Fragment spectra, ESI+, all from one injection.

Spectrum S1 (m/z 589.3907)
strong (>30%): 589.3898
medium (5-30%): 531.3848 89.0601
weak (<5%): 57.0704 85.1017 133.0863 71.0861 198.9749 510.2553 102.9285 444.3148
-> Tentatively CCCCCCCCCCCCCOCCOCCOCCOCCOCCOCCOCCOCC(=O)O or a related isomer (C29H58O10, [M+Na]+). Class: Carboxylic acids and derivatives. RT 436 s.
Candidates for C29H58O10 [M+Na]+, with the chance of each: 0.53 CCCCCCCCCCCCCOCCOCCOCCOCCOCCOCCOCCOCC(=O)O; 0.47 none of these
Fragment ions: 589.3898 precursor; 531.3848 C27H56NaO8+; 133.0863 C6H13O3+; 89.0601 C4H9O2+; 85.1017 C6H13+; 71.0861 C5H11+; 57.0704 C4H9+

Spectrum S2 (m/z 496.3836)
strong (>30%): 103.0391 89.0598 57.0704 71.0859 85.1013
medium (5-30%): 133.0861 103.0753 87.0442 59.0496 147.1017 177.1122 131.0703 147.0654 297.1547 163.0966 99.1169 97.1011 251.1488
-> Tentatively CCCCCCCCCCCCCOCCOCCOCCOCCOCCOCC(=O)O or a related isomer (C25H50O8, [M+NH4]+). Class: Carboxylic acids and derivatives. RT 436 s.
Candidates for C25H50O8 [M+NH4]+, with the chance of each: 0.60 CCCCCCCCCCCCCOCCOCCOCCOCCOCCOCC(=O)O; 0.40 none of these
Fragment ions: 297.1547 C12H25O8+; 251.1488 C11H23O6+; 177.1122 C8H17O4+; 163.0966 C7H15O4+; 147.1017 C7H15O3+; 147.0654 C6H11O4+; 133.0861 C6H13O3+; 131.0703 C6H11O3+; 103.0753 C5H11O2+; 103.0391 C4H7O3+; 99.1169 C7H15+; 97.1011 C7H13+; 89.0598 C4H9O2+; 87.0442 C4H7O2+; 85.1013 C6H13+; 71.0859 C5H11+; 59.0496 C3H7O+; 57.0704 C4H9+

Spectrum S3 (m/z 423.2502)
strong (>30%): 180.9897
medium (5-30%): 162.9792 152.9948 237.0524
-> [M+H]+ of C20H39O7P; best candidate, uncertain: dibutyl 2-dibutoxyphosphorylbutanedioate, CCCCOC(=O)CC(C(=O)OCCCC)P(=O)(OCCCC)OCCCC. Class: Organic phosphonic acids and derivatives. RT 436 s.
Candidates for C20H39O7P [M+H]+, with the chance of each: 0.63 dibutyl 2-dibutoxyphosphorylbutanedioate, CCCCOC(=O)CC(C(=O)OCCCC)P(=O)(OCCCC)OCCCC; 0.37 none of these
Fragment ions: 237.0524 C8H14O6P+; 180.9897 C4H6O6P+; 162.9792 C4H4O5P+; 152.9948 C3H6O5P+

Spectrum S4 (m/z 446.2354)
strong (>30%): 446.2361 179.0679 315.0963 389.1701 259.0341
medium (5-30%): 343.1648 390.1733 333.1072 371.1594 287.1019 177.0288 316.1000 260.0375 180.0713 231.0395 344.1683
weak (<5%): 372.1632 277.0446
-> C20H39NaO7P+; most likely C20H39O7P as [M+Na]+. No structure assigned. What was isolated is the M+1 isotope of that ion. RT 436 s.

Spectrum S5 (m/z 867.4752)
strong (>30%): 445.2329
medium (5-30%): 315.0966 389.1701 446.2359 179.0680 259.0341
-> Ion formula probably C40H78NaO14P2+. RT 437 s.
Fragment ions: 445.2329 C20H39NaO7P+; 389.1701 C16H31NaO7P+; 315.0966 C12H21NaO6P+; 259.0341 C8H13NaO6P+; 179.0680 C8H12NaO3+

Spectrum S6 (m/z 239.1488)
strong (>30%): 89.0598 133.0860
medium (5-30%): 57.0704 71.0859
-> [M+H]+ of C10H22O6, probably pentaethylene glycol, OCCOCCOCCOCCOCCO. RT 437 s.
Candidates for C10H22O6 [M+H]+, with the chance of each: 0.88 pentaethylene glycol, OCCOCCOCCOCCOCCO; 0.12 none of these
Fragment ions: 133.0860 C6H13O3+; 89.0598 C4H9O2+; 71.0859 C5H11+; 57.0704 C4H9+

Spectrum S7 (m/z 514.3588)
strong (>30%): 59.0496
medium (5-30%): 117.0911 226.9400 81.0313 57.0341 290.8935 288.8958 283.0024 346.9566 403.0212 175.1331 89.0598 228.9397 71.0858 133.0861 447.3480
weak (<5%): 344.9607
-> By mass alone: 133.0861 C6H13O3+, 117.0911 C6H13O2+, 89.0598 C4H9O2+, 71.0858 C5H11+, 59.0496 C3H7O+, 57.0341 C3H5O+. Tentative formulas, best first: C24H52NO10+ (46% of fragment height). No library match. RT 437 s.

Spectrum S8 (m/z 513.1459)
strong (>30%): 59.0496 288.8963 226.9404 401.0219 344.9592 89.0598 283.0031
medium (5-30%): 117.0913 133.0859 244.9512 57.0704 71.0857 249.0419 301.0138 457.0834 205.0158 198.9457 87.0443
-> Mass differences fit C4H8 to 457.0834. By mass alone: 133.0859 C6H13O3+, 117.0913 C6H13O2+, 89.0598 C4H9O2+, 87.0443 C4H7O2+, 71.0857 C5H11+, 59.0496 C3H7O+, 57.0704 C4H9+. Commonly read as 133.0859 (polyethylene glycol unit), 89.0598 (polyethylene glycol unit), though other structures fit. No confident formula. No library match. RT 438 s.

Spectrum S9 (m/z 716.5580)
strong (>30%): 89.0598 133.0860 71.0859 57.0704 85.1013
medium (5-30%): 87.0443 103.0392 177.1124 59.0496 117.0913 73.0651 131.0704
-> By mass alone: 133.0860 C6H13O3+, 131.0704 C6H11O3+, 117.0913 C6H13O2+, 103.0392 C4H7O3+, 89.0598 C4H9O2+, 87.0443 C4H7O2+, 85.1013 C6H13+, 73.0651 C4H9O+, 71.0859 C5H11+, 59.0496 C3H7O+, 57.0704 C4H9+. Commonly read as 133.0860 (polyethylene glycol unit), 89.0598 (polyethylene glycol unit), though other structures fit. No confident formula. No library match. RT 439 s.

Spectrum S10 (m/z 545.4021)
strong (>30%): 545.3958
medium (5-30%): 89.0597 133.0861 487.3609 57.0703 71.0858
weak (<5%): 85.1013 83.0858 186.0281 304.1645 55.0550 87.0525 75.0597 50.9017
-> By mass alone: 133.0861 C6H13O3+, 89.0597 C4H9O2+, 85.1013 C6H13+, 83.0858 C6H11+, 71.0858 C5H11+, 57.0703 C4H9+, 55.0550 C4H7+. Commonly read as 133.0861 (polyethylene glycol unit), 89.0597 (polyethylene glycol unit), though other structures fit. No confident formula. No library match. RT 439 s.

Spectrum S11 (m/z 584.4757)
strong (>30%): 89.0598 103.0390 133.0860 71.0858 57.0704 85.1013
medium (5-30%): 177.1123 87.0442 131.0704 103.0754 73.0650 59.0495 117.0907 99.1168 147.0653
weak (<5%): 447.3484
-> Tentatively CCCCCCCCCCCCCCOCCOCCOCCOCCOCCOCCOCCOCCO or a related isomer (C30H62O9, [M+NH4]+). RT 440 s.
Candidates for C30H62O9 [M+NH4]+, with the chance of each: 0.51 CCCCCCCCCCCCCCOCCOCCOCCOCCOCCOCCOCCOCCO; 0.49 none of these
Fragment ions: 177.1123 C8H17O4+; 147.0653 C6H11O4+; 133.0860 C6H13O3+; 131.0704 C6H11O3+; 117.0907 C6H13O2+; 103.0754 C5H11O2+; 103.0390 C4H7O3+; 99.1168 C7H15+; 89.0598 C4H9O2+; 87.0442 C4H7O2+; 85.1013 C6H13+; 73.0650 C4H9O+; 71.0858 C5H11+; 59.0495 C3H7O+; 57.0704 C4H9+

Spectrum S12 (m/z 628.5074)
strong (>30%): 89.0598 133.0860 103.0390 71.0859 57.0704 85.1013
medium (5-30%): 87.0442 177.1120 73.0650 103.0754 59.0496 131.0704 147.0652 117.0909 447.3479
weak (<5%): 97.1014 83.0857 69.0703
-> By mass alone: 133.0860 C6H13O3+, 131.0704 C6H11O3+, 103.0754 C5H11O2+, 103.0390 C4H7O3+, 89.0598 C4H9O2+, 87.0442 C4H7O2+, 85.1013 C6H13+, 73.0650 C4H9O+, 71.0859 C5H11+, 59.0496 C3H7O+, 57.0704 C4H9+. Commonly read as 133.0860 (polyethylene glycol unit), 89.0598 (polyethylene glycol unit), though other structures fit. No confident formula. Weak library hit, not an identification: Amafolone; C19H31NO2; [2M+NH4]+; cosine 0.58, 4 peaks. RT 440 s.

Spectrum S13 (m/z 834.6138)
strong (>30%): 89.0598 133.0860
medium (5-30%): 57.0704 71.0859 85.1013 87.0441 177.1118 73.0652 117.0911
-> C41H88NO15+; most likely C41H84O15 as [M+NH4]+. No structure assigned. Class: Organooxygen compounds. RT 441 s.
Candidates for C41H84O15 [M+NH4]+, with the chance of each: 0.28 CCCCCCCCCCCCCOCCOCCOCCOCCOCCOCCOCCOCCOCCOCCOCCOCCOCCOCCO; 0.06 CC(C)CCCCCCCCCCOCCOCCOCCOCCOCCOCCOCCOCCOCCOCCOCCOCCOCCOCCO; 0.66 none of these
Fragment ions: 177.1118 C8H17O4+; 133.0860 C6H13O3+; 117.0911 C6H13O2+; 89.0598 C4H9O2+; 87.0441 C4H7O2+; 85.1013 C6H13+; 73.0652 C4H9O+; 71.0859 C5H11+; 57.0704 C4H9+

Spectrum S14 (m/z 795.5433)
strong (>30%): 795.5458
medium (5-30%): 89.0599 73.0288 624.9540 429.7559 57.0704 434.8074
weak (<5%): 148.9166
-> C39H80NaO14+; most likely C39H80O14 as [M+Na]+. No structure assigned. Class: Organooxygen compounds. Another ion of the same compound would help confirm this. RT 442 s.
Fragment ions: 795.5458 precursor; 89.0599 C4H9O2+; 73.0288 C3H5O2+; 57.0704 C4H9+

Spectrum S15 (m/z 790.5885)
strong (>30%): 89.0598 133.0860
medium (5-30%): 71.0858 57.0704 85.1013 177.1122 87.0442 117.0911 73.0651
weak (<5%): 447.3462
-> C39H84NO14+; most likely C39H80O14 as [M+NH4]+. No structure assigned. Class: Organooxygen compounds. RT 442 s.
Candidates for C39H80O14 [M+NH4]+, with the chance of each: 0.26 CCCCCCCCCCCCCOCCOCCOCCOCCOCCOCCOCCOCCOCCOCCOCCOCCOCCO; 0.05 CC(C)CCCCCCCCCCOCCOCCOCCOCCOCCOCCOCCOCCOCCOCCOCCOCCOCCO; 0.69 none of these
Fragment ions: 177.1122 C8H17O4+; 133.0860 C6H13O3+; 117.0911 C6H13O2+; 89.0598 C4H9O2+; 87.0442 C4H7O2+; 85.1013 C6H13+; 73.0651 C4H9O+; 71.0858 C5H11+; 57.0704 C4H9+

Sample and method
Mass spectrometer: Q Exactive
Method: C18 RP-UHPLC Q Exactive positive
Run type: blank
Data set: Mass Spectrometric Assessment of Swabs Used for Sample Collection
Keywords: Swab, metabolomics, GNPS, feces
MassIVE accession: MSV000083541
